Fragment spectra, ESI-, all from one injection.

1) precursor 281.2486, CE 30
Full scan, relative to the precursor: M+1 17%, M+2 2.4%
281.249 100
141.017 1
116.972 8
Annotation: Ion formula probably C18H33O2-. This scan alone may not settle the call. RT = 1524 s

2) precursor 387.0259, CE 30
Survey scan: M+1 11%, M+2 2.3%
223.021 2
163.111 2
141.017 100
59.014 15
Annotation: Likely salt cluster ion: C10H15O10Na4-. RT = 1524 s

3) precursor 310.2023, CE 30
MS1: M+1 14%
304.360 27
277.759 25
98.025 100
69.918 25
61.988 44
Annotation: Ion formula probably C17H28NO4-. RT = 1525 s.
Peaks: 98.025: C4H4NO2-

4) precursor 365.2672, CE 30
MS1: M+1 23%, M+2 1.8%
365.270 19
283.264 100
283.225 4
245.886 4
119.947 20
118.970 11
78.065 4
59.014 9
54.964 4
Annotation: Ion formula probably C20H38NaO4-. This ion alone may not settle the call. RT = 1525 s.
Peaks: 59.014: C2H3O2- | 283.225: C15H32NaO3- (C5H6O lost) | 283.264: C18H35O2- (C2H3NaO2 lost) | 365.270: precursor

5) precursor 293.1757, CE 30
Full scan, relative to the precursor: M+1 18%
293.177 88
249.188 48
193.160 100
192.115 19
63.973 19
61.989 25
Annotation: The ion is C17H25O4-. This scan alone may not settle the call. RT = 1526 s.
Peaks: 192.115: C12H16O2-• | 193.160: C13H21O- | 293.177: precursor

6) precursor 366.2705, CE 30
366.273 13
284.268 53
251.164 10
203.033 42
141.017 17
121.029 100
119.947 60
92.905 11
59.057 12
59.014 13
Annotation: No confident formula. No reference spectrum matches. The spectrum may be mixed. RT = 1526 s

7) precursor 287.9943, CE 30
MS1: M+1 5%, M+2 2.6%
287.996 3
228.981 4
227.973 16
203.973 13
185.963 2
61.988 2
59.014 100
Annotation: Mass differences fit C2H4O2 to 227.973. Formula candidates: C8H8N3O5P2- (100% of fragment height). The first would be C8H9N3O5P2 as [M-H]-. Assuming C8H8N3O5P2-: main product ions: 227.973 C6H4N3O3P2-, 203.973 C4H4N3O3P2-, 59.014 C2H3O2-. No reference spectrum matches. RT = 1526 s

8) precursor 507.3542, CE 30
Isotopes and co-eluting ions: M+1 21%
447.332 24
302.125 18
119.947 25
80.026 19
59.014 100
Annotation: Formula candidates: C26H51O9- (52% of fragment height). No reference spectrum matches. RT = 1526 s

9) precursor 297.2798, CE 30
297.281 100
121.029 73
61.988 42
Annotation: Ion formula probably C19H37O2-. This scan alone may not settle the call. The spectrum may be mixed. RT = 1526 s

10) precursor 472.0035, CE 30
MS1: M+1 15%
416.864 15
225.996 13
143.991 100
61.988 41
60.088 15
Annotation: Likely salt cluster ion: C10H15NO13Na5-. This scan alone may not settle the call. RT = 1527 s

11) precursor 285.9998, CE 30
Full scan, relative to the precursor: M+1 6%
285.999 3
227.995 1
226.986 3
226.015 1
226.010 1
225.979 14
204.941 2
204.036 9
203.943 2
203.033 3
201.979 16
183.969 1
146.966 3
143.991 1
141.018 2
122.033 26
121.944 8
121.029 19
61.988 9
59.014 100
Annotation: Mass differences fit C2H4O2 to 225.979. Formula candidates: C7H10Cl2N3O5- (69% of fragment height); C6H10ClN3O6P- (74% of fragment height); C5H10N3O7P2- (72% of fragment height). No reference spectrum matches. RT = 1527 s

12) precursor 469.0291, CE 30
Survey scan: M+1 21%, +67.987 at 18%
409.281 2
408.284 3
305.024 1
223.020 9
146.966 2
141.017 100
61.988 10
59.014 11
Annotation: Likely salt cluster ion: C12H18O12Na5-. RT = 1528 s

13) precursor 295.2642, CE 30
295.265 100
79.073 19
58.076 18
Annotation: Ion formula probably C19H35O2-. This scan alone may not settle the call. The spectrum may be mixed. RT = 1528 s

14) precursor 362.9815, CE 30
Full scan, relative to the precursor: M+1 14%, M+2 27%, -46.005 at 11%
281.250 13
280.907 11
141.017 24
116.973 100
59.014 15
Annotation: Likely salt cluster ion: C8H12O8ClNa4-. RT = 1528 s

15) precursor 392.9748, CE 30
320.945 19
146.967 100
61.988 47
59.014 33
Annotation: Likely salt cluster ion: C6H9N2O12Na4-. RT = 1528 s

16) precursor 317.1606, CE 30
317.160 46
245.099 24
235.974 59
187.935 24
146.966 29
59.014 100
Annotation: Ion formula probably C15H25O7-. This scan alone may not settle the call. The spectrum may be mixed. RT = 1528 s

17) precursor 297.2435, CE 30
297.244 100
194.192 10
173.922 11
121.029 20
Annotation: Ion formula probably C18H33O3-. This scan alone may not settle the call. The spectrum may be mixed. RT = 1528 s

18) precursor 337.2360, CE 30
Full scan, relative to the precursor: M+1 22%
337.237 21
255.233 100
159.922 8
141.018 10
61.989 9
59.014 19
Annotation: Ion formula probably C18H34NaO4-. This ion alone may not settle the call. RT = 1529 s.
Peaks: 59.014: C2H3O2- | 255.233: C16H31O2- (C2H3NaO2 lost) | 337.237: precursor

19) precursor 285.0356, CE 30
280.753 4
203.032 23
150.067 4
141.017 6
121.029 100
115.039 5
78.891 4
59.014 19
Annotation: Formula candidates: C10H9N2O8- (48% of fragment height). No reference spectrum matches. The spectrum may be mixed. RT = 1529 s

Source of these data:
Source: Caenorhabditis elegans
Mass spectrometer: Thermo Orbitrap ID-X Tribrid
Genotype: osm-8(dr170) mutant
Method: negative mode lipidomics, C18
Medium: NGM plates with OP50, 51 mM NaCl
Material: whole worms (day 1 adults)
Time: day 1 adult
Run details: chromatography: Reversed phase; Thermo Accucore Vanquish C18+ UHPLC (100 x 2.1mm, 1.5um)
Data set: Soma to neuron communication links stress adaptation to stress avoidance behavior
